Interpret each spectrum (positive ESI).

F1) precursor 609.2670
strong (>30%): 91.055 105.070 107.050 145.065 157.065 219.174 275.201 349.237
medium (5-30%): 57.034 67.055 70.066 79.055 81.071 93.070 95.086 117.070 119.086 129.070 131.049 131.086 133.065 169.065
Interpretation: By mass alone: 145.065 C10H9O+, 107.050 C7H7O+, 105.070 C8H9+, 93.070 C7H9+, 91.055 C7H7+. Possible markers: 91.055 (benzyl or tropylium). No confident formula. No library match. Collision energy 27.5.

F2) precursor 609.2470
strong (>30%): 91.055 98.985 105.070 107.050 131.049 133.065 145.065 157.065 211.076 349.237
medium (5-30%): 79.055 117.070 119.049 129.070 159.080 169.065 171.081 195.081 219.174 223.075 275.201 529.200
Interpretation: By mass alone: 145.065 C10H9O+, 129.070 C10H9+, 107.050 C7H7O+, 105.070 C8H9+, 91.055 C7H7+. Possible markers: 91.055 (benzyl or tropylium). No confident formula. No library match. Collision energy 27.5.

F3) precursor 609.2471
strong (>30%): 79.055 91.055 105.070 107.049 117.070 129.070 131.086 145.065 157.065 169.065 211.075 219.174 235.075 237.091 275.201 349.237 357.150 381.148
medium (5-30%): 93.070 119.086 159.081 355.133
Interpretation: By mass alone: 157.065 C11H9O+, 145.065 C10H9O+, 129.070 C10H9+, 107.049 C7H7O+, 91.055 C7H7+. Possible markers: 91.055 (benzyl or tropylium). No confident formula. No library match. Collision energy 27.5.

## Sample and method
Species named by the depositors: Cucurbita moschata
Acquired on: Q Exactive
Study: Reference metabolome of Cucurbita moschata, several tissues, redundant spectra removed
